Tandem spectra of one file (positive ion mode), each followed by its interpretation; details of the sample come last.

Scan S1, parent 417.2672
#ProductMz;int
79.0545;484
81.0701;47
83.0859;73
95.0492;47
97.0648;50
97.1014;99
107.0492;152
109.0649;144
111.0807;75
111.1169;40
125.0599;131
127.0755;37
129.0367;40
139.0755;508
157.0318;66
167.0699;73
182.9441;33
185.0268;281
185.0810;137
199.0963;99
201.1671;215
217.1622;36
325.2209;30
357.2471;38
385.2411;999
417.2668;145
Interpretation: Mass differences fit CH4O to 385.2411. Ranked ion formulas (unconfirmed): C22H41O5S+ (96% of fragment height). If right, neutral C22H40O5S, [M+H]+. If C22H41O5S+: main product ions: 385.2411 C21H37O4S+, 201.1671 C12H25S+, 199.0963 C10H15O4+, 185.0810 C9H13O4+, 185.0268 C8H9O3S+, 167.0699 C9H11O3+, 157.0318 C7H9O2S+, 139.0755 C8H11O2+, 125.0599 C7H9O2+, 111.0807 C7H11O+, 109.0649 C7H9O+, 107.0492 C7H7O+, 97.1014 C7H13+, 97.0648 C6H9O+, 95.0492 C6H7O+, 83.0859 C6H11+, 81.0701 C6H9+, 79.0545 C6H7+. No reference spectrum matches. Eluted at 11.0 min.

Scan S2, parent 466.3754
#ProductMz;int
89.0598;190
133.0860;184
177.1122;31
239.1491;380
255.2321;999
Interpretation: Tentatively CCCCCCCCCCCCCC(=O)OCCOCCOCCOCCOCCO or a related isomer (C24H48O7, [M+NH4]+). Eluted at 11.2 min.
Peaks: 239.1491 C10H23O6+; 255.2321 C16H31O2+
Ranked candidates for C24H48O7 [M+NH4]+: 30% CCCCCCCCCCCCCC(=O)OCCOCCOCCOCCOCCO; 70% not listed

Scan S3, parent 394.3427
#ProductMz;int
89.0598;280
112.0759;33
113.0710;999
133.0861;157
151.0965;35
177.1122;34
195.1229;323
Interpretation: Low-mass fragments fit 133.0861 C6H13O3+, 113.0710 C5H9N2O+, 89.0598 C4H9O2+. No confident formula. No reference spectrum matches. Eluted at 11.3 min.

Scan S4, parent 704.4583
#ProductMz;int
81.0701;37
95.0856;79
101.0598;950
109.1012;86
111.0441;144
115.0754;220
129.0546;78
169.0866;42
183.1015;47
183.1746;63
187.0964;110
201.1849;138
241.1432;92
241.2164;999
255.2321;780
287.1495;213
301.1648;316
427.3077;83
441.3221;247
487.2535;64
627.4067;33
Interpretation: C36H66NO12+; most likely C36H62O12 as [M+NH4]+. No structure assigned. Eluted at 11.5 min.
Peaks: 95.0856 C7H11+; 101.0598 C5H9O2+; 109.1012 C8H13+; 111.0441 C6H7O2+; 115.0754 C6H11O2+; 129.0546 C6H9O3+; 169.0866 C9H13O3+; 183.1015 C10H15O3+; 183.1746 C12H23O+; 187.0964 C9H15O4+; 201.1849 C12H25O2+; 241.1432 C13H21O4+; 241.2164 C15H29O2+; 255.2321 C16H31O2+; 287.1495 C14H23O6+; 301.1648 C15H25O6+; 441.3221 C25H45O6+; 487.2535 C24H39O10+

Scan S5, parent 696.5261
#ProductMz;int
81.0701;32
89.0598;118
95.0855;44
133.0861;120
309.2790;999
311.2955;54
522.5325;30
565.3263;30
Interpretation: Tentatively CCCCCCCCC=CCCCCCCCC(=O)OCCOCCOCCOCCOCCOCCOCCOCCOCCO or a related isomer (C36H70O11, [M+NH4]+). Eluted at 11.6 min.
Peaks: 89.0598 C4H9O2+; 95.0855 C7H11+; 133.0861 C6H13O3+; 309.2790 C20H37O2+; 311.2955 C20H39O2+
Ranked candidates for C36H70O11 [M+NH4]+: 62% CCCCCCCCC=CCCCCCCCC(=O)OCCOCCOCCOCCOCCOCCOCCOCCOCCO; 38% not listed

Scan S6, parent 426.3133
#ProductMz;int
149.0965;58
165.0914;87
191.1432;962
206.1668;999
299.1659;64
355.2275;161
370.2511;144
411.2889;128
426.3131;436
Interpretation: Mass differences fit C4H8 to 370.2511. Low-mass fragments fit 165.0914 C10H13O2+, 149.0965 C10H13O+. Ranked ion formulas (unconfirmed): C24H45NO3P+ (78% of fragment height). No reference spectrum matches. Eluted at 11.9 min.

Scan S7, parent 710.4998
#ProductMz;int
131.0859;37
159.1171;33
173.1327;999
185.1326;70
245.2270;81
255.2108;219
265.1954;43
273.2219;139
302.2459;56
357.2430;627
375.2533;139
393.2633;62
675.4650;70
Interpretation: Ranked ion formulas (unconfirmed): C43H68NO7+ (91% of fragment height). If right, neutral C43H67NO7, [M+H]+. If C43H68NO7+: assigned ions: 393.2633 C23H37O5+, 375.2533 C23H35O4+, 357.2430 C23H33O3+, 273.2219 C19H29O+, 265.1954 C20H25+, 255.2108 C19H27+, 245.2270 C18H29+, 185.1326 C14H17+, 173.1327 C13H17+. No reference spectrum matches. Eluted at 12.1 min.

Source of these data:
Source given for the study: environmental samples
Instrument: Q Exactive
Study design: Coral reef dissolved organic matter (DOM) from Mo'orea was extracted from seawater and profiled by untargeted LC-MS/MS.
Setting: coral reef, Mo'orea
Method: Q Exactive LC-MS/MS, PPL extract
Material: seawater DOM (PPL extract)
Project: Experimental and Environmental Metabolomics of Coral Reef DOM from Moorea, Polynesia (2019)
